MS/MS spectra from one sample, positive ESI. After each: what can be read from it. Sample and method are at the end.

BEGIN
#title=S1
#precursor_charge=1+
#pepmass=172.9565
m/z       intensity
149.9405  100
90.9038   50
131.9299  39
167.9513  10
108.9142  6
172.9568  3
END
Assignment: Likely inorganic or metal-containing ion. Observed at 1.8 min.

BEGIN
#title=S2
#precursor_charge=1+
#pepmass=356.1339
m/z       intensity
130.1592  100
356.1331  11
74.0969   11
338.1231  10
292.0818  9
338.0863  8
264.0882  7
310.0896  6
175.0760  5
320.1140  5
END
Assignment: Ion C16H22NO8+, likely [M+H]+ of C16H21NO8; structure open. Observed at 1.9 min.

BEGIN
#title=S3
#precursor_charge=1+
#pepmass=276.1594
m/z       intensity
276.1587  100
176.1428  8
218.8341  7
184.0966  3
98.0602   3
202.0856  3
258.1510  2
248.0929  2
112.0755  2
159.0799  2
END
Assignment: Composition C16H22NO3+; not identified further. A better scan would help confirm this. Observed at 2.0 min.

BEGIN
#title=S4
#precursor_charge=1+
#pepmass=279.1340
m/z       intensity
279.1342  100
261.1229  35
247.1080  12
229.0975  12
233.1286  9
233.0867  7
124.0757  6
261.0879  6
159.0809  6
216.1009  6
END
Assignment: Composition C14H19N2O4+; not identified further. Observed at 1.9 min.

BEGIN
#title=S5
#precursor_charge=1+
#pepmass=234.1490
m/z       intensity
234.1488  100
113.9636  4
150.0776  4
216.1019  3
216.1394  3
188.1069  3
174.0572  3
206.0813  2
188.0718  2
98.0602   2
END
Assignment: Tentative composition C14H20NO2+. Observed at 1.9 min.

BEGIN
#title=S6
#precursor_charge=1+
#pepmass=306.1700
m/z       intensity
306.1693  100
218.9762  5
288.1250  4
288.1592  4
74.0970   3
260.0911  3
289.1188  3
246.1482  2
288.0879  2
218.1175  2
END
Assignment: Tentative composition C17H24NO4+. Observed at 1.8 min.

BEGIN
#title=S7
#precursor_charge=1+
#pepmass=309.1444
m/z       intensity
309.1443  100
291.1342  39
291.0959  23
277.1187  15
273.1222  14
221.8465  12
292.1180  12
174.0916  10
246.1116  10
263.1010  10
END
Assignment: Ion C15H21N2O5+, likely [M+H]+ of C15H20N2O5; structure open. Observed at 2.0 min.
Annotated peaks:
- 174.0916 C11H12NO+
- 277.1187 C14H17N2O4+ loss of CH4O
- 291.1342 C15H19N2O4+ loss of H2O
- 292.1180 C15H18NO5+ loss of NH3
- 309.1443 C15H21N2O5+ precursor

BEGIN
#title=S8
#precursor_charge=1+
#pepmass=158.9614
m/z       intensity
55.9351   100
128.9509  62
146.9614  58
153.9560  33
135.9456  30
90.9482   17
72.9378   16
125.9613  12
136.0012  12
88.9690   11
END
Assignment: Likely inorganic or metal-containing ion. Observed at 1.8 min.

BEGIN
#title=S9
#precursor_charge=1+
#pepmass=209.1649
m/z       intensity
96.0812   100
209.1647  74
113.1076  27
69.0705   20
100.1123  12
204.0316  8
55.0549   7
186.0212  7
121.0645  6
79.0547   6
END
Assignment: Composition C12H21N2O+; not identified further. A better scan would help confirm this. Observed at 2.0 min.
Annotated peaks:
- 55.0549 C4H7+
- 69.0705 C5H9+
- 79.0547 C6H7+
- 96.0812 C6H10N+
- 100.1123 C6H14N+
- 113.1076 C6H13N2+ loss of C6H8O
- 121.0645 C8H9O+ loss of C4H12N2
- 209.1647 C12H21N2O+ precursor

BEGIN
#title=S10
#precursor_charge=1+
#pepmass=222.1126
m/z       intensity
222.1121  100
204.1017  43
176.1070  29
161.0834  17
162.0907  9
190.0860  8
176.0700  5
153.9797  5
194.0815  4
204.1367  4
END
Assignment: Ion C12H16NO3+, likely [M+H]+ of C12H15NO3; structure open. Observed at 1.9 min.
Annotated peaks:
- 161.0834 C10H11NO+•
- 176.1070 C11H14NO+ loss of CH2O2
- 190.0860 C11H12NO2+ loss of CH4O
- 194.0815 C10H12NO3+ loss of C2H4
- 204.1017 C12H14NO2+ loss of H2O
- 222.1121 C12H16NO3+ precursor

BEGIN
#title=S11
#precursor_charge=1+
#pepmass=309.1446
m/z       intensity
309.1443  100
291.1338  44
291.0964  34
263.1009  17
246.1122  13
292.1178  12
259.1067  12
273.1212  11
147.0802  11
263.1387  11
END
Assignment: Ion C15H21N2O5+, likely [M+H]+ of C15H20N2O5; structure open. Observed at 1.9 min.
Annotated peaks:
- 147.0802 C10H11O+
- 246.1122 C14H16NO3+ loss of CH5NO2
- 291.1338 C15H19N2O4+ loss of H2O
- 292.1178 C15H18NO5+ loss of NH3
- 309.1443 C15H21N2O5+ precursor

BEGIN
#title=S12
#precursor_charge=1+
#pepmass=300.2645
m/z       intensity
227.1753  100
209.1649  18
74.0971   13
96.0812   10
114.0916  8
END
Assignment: Tentative composition C16H34N3O2+. Observed at 1.9 min.
Annotated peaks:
- 74.0971 C4H12N+
- 96.0812 C6H10N+
- 114.0916 C6H12NO+
- 227.1753 C12H23N2O2+ loss of C4H11N

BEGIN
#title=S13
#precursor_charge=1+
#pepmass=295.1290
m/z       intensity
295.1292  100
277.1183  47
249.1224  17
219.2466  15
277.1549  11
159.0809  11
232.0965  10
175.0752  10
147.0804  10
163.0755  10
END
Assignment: Ion C14H19N2O5+, likely [M+H]+ of C14H18N2O5; structure open. Observed at 1.9 min.
Annotated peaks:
- 147.0804 C10H11O+
- 159.0809 C11H11O+
- 163.0755 C10H11O2+
- 175.0752 C11H11O2+
- 232.0965 C13H14NO3+ loss of CH5NO2
- 277.1183 C14H17N2O4+ loss of H2O
- 295.1292 C14H19N2O5+ precursor

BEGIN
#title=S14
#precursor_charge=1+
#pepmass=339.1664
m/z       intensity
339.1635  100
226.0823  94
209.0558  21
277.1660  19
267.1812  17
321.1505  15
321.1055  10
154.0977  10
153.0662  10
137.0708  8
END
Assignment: Candidate ion formulas, none certain: C15H23N4O5+, score 0.38. Fragments with one fitting formula: 154.0977 C7H12N3O+, 153.0662 C7H9N2O2+. Observed at 1.9 min.

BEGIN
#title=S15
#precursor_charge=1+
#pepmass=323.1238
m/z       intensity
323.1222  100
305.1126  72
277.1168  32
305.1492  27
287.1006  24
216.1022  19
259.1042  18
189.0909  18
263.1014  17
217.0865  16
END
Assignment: No confident match or formula. Observed at 1.9 min.

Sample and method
Source given for the study: environmental samples
MS platform: Q Exactive
Sample: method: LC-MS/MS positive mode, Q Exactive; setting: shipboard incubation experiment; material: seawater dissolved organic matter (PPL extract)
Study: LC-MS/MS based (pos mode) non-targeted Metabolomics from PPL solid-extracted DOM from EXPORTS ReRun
